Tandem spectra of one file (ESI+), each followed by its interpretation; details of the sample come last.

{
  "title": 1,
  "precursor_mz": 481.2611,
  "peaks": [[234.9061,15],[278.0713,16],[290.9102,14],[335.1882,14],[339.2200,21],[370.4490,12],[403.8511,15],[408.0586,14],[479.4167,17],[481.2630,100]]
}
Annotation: Tentative composition C21H38N4NaO7+. Another ion of the same compound would help confirm this. Much of the strong signal is not assigned to this ion. RT 2.8 min.

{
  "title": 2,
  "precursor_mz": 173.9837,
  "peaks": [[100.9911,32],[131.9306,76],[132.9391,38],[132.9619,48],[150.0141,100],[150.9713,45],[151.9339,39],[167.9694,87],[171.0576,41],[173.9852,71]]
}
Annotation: Tentative composition C5H4NO4S+. This scan alone may not settle the call. Much of the strong signal is not assigned to this ion. RT 3.2 min.

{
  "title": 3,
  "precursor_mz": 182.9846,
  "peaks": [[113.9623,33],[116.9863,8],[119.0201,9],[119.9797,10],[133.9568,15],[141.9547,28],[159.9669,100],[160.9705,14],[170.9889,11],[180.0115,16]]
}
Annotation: Reads as inorganic or metal-containing ion. This scan alone may not settle the call. RT 3.8 min.

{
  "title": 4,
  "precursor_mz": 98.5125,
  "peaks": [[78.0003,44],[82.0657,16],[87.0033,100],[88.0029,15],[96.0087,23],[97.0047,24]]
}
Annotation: No formula scored well. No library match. RT 3.9 min.

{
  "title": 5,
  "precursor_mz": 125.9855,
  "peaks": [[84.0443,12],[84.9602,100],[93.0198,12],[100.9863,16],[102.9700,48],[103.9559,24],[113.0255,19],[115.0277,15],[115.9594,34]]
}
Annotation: Probably not a sample metabolite as such: calcium adduct ion, CaC3H4NO2+. This scan alone may not settle the call. RT 7.1 min.

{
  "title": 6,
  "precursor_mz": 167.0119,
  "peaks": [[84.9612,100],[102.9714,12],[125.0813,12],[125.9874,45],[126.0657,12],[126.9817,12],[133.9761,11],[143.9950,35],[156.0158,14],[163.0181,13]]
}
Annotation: Reads as inorganic or metal-containing ion. RT 8.1 min.

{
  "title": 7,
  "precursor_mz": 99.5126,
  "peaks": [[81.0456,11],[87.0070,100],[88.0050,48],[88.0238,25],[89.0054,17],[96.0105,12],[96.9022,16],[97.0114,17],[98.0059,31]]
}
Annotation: No formula scored well. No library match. RT 9.6 min.

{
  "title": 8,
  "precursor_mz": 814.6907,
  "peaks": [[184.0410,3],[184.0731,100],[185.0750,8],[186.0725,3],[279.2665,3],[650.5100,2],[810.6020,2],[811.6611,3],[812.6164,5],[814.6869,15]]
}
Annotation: Tentative composition C47H94N2O6P+. What was isolated is the M+1 isotope of that ion. RT 10.6 min.

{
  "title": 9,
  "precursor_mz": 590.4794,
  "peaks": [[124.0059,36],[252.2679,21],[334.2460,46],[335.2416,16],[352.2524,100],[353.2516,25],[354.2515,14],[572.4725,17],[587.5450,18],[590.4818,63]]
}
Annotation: Tentative composition C33H68NO5S+. This scan alone may not settle the call. RT 11.5 min.
Ranked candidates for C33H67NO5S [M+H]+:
- 2-(hexadecanoylamino)-3-hydroxyheptadecane-1-sulfonic acid, CCCCCCCCCCCCCCCC(=O)NC(CS(=O)(=O)O)C(O)CCCCCCCCCCCCCC: 28%
- not listed: 72%
Fragment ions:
- 590.4818 C33H68NO5S+ precursor
- 572.4725 C33H66NO4S+ (H2O lost)
- 352.2524 C17H38NO4S+
- 252.2679 C17H34N+
- 124.0059 C2H6NO3S+

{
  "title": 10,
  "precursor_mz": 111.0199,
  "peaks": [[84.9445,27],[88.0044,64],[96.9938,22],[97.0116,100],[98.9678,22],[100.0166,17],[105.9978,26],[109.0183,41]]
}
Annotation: Tentative composition C2H8O3P+. This scan alone may not settle the call. Much of the strong signal is not assigned to this ion. RT 12.8 min.

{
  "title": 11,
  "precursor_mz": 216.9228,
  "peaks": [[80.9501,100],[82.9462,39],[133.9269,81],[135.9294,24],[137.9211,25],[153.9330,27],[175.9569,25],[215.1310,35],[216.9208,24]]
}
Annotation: Probably not a sample metabolite as such: salt cluster ion, C2O2ClF3Na3+. This scan alone may not settle the call. RT 13.5 min.

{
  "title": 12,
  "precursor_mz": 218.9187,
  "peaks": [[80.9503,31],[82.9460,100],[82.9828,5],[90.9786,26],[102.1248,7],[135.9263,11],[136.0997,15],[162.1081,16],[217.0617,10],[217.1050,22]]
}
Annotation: Reads as inorganic or metal-containing ion. RT 14.5 min.

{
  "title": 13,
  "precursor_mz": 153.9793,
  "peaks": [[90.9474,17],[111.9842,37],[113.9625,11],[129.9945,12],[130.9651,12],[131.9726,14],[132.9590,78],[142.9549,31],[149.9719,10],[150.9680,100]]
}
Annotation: Reads as inorganic or metal-containing ion. RT 15.0 min.

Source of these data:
Instrument: maXis
Run type: blank
Data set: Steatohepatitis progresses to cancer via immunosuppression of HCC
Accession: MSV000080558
